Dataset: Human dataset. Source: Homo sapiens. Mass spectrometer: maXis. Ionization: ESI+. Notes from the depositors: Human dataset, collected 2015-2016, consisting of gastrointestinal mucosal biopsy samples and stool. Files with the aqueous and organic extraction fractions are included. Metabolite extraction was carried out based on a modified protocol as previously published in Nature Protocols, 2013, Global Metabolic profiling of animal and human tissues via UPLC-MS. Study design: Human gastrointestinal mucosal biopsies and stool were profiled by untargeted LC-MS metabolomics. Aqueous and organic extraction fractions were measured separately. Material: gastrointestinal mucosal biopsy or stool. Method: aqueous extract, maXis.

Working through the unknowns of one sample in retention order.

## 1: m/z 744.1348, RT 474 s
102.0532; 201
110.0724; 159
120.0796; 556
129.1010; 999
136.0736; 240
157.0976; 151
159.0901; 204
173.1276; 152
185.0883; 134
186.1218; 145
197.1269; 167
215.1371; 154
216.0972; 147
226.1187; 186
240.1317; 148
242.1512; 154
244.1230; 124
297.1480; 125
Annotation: Fragments with one fitting formula: 102.0532 C4H8NO2+.

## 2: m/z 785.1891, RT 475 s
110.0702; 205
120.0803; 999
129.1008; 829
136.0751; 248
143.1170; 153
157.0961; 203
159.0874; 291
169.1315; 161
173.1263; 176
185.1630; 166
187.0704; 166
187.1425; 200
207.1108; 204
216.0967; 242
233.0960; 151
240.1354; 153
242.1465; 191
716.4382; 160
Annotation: No annotation.

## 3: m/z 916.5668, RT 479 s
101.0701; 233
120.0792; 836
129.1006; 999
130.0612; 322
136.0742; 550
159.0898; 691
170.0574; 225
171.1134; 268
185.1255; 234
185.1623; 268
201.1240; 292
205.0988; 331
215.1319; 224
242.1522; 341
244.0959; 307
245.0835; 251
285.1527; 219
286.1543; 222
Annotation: Fragments with one fitting formula: 101.0701 C4H9N2O+.

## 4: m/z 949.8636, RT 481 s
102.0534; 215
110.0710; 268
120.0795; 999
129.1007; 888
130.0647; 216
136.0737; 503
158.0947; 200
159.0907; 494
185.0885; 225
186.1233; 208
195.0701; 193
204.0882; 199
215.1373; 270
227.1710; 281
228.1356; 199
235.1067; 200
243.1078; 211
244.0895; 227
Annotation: Fragments with one fitting formula: 130.0647 C9H8N+, 102.0534 C4H8NO2+. Often a marker: 130.0647 (indole methylene); isomers are possible.

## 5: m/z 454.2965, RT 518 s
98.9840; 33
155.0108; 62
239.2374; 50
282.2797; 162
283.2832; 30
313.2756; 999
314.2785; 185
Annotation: Ion formula C21H45NO7P+; adduct and structure open.

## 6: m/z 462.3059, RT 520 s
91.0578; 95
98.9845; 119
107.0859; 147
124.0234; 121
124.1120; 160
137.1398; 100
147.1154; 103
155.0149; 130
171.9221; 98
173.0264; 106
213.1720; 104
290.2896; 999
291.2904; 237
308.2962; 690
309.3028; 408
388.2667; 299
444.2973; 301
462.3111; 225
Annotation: Neutral losses: H2O to 444.2973. Fragments with one fitting formula: 124.1120 C8H14N+, 107.0859 C8H11+.

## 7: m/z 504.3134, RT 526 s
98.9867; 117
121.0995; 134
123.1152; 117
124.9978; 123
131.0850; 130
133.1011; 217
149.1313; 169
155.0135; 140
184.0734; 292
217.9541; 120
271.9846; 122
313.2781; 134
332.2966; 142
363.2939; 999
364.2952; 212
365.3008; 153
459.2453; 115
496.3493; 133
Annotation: Neutral losses: C2H8NO4P to 363.2939. Fragments with one fitting formula: 133.1011 C10H13+, 131.0850 C10H11+.

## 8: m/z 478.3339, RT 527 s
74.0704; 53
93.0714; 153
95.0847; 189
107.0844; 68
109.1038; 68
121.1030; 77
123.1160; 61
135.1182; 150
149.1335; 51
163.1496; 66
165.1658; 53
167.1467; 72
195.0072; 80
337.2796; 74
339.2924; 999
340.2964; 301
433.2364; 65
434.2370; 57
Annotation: Tentative composition C28H48NO3S+. Confidence 0.60.
Annotated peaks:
- 123.1160: C9H15+
- 107.0844: C8H11+
- 95.0847: C7H11+

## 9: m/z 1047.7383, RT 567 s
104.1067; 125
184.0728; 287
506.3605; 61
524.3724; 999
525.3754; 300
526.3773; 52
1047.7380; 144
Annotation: Ion formula C52H109N2O14P2+; adduct and structure open. Much of the strong signal is not assigned to this ion.

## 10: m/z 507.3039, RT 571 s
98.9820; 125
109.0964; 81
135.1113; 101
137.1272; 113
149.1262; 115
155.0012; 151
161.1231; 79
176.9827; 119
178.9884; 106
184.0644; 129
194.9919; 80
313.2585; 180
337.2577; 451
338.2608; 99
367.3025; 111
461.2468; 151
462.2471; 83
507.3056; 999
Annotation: Neutral losses: C2H7N to 462.2471. Fragments with one fitting formula: 149.1262 C6H17N2O2+.

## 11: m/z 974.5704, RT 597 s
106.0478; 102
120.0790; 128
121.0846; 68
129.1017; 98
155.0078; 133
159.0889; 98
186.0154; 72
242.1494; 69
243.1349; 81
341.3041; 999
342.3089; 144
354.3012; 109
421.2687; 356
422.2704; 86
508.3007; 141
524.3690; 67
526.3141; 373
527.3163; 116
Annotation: Fragments with one fitting formula: 121.0846 C5H13O3+, 106.0478 C3H8NO3+.

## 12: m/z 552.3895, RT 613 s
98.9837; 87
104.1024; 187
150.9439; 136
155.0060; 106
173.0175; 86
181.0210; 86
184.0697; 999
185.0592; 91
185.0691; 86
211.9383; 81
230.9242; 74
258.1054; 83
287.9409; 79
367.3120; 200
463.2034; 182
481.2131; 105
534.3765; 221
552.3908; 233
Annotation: Neutral losses: H2O to 534.3765.

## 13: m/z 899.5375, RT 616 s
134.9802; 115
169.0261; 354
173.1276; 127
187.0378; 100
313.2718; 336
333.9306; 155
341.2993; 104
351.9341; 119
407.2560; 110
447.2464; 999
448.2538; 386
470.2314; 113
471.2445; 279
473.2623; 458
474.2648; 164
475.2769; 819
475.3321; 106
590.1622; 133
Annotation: Tentative composition C46H84KO14+. Another ion of the same compound would help confirm this. Confidence 0.62.
Annotated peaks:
- 313.2718: C19H37O3+
- 187.0378: C11H7O3+

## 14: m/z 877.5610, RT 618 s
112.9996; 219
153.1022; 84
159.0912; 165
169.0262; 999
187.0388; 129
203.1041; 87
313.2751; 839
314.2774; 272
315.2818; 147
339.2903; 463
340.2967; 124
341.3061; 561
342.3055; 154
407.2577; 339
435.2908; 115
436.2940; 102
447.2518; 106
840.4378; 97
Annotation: Fragments with one fitting formula: 153.1022 C8H13N2O+.

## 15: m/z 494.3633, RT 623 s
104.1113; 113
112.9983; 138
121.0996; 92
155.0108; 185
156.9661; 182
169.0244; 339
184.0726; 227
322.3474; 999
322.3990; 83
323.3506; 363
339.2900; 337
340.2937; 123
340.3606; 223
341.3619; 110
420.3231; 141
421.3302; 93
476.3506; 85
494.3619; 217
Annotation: A weak lead: LPE O-20:1, C25H52NO6P, [M+H]+. This scan alone may not settle the call. Confidence 0.55.
Annotated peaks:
- 494.3619: precursor
- 476.3506: C25H51NO5P+ (loss of H2O)
- 420.3231: C22H47NO4P+ (loss of C3H6O2)
- 322.3474: C22H44N+
- 184.0726: C5H15NO4P+
- 169.0244: C4H10O5P+
- 121.0996: C9H13+
- 112.9983: CH6O4P+

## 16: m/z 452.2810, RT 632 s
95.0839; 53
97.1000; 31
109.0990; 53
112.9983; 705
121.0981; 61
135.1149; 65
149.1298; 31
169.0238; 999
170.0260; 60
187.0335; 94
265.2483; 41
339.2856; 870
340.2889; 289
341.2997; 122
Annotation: Ion C22H44O7P+, likely [M+H]+ of C22H43O7P; structure open. The selected precursor is its M+1 isotope peak. Confidence 0.72.

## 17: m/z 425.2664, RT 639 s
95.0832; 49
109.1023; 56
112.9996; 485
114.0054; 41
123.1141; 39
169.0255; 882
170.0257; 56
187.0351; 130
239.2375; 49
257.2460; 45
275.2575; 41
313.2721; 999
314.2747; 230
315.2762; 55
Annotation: Tentatively CCCCCCCCCCCCCCCC(=O)OCC(O)COP(=O)(O)OC or a related isomer (C20H41O7P, [M+H]+). Confidence 0.60.
Possible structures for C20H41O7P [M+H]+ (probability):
- CCCCCCCCCCCCCCCC(=O)OCC(O)COP(=O)(O)OC: 60%
- CCCCCCCCCCCCCCCC(=O)OC(CO)COP(=O)(O)OC (in silico): 5%
- something else: 35%
Annotated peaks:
- 313.2721: C19H37O3+
- 275.2575: C16H35O3+
- 257.2460: C16H33O2+
- 239.2375: C16H31O+
- 187.0351: C4H12O6P+
- 169.0255: C4H10O5P+
- 112.9996: CH6O4P+

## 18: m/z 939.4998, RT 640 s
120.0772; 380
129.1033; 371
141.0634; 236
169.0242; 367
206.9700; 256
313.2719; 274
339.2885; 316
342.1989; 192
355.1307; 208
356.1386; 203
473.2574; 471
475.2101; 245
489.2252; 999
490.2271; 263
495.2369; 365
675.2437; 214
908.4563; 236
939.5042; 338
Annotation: Neutral losses: CH5N to 908.4563.

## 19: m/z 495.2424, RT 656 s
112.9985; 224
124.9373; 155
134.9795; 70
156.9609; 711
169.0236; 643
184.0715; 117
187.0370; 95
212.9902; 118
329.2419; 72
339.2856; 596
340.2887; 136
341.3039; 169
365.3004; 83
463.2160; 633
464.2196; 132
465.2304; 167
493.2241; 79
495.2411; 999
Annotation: Neutral losses: CH2O to 465.2304, CH4O to 463.2160.

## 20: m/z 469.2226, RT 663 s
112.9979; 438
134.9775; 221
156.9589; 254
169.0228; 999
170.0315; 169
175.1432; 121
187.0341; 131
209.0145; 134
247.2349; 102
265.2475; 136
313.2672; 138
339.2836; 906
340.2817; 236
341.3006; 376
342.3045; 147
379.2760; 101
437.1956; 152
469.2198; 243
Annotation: Neutral losses: CH4O to 437.1956.

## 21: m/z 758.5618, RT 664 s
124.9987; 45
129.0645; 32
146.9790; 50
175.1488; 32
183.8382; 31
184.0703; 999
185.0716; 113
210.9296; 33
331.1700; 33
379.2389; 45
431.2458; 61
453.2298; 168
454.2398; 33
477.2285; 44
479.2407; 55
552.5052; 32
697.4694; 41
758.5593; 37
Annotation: Tentative composition C42H81NO8P+. Confidence 0.76.
Annotated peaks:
- 758.5593: precursor
- 124.9987: C2H6O4P+

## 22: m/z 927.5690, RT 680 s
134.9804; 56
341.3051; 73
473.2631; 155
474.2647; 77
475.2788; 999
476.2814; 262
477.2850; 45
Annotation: Tentative composition C44H90NaO14P2+. Confidence 0.88.
Annotated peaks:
- 341.3051: C21H41O3+
- 134.9804: CH5NaO4P+

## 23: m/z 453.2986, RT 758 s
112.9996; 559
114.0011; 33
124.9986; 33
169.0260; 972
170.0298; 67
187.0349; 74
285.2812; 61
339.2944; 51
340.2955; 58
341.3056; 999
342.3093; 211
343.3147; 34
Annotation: Tentatively CCCCCCCCCCCCCCCCCC(=O)OCC(O)COP(=O)(O)OC or a related isomer (C22H45O7P, [M+H]+). Class: Glycerophospholipids. Confidence 0.53.
Possible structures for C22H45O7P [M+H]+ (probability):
- CCCCCCCCCCCCCCCCCC(=O)OCC(O)COP(=O)(O)OC: 38%
- CCCCCCCCCCCCCCCCCC(=O)OC(CO)COP(=O)(O)OC (in silico): 3%
- something else: 59%
Annotated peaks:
- 341.3056: C21H41O3+
- 187.0349: C4H12O6P+
- 112.9996: CH6O4P+

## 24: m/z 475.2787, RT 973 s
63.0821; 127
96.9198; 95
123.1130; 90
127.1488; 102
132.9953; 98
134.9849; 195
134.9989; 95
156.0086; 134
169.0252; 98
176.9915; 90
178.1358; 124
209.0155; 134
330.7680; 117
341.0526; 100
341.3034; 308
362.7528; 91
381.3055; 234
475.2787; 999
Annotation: Fragments with one fitting formula: 127.1488 C9H19+.
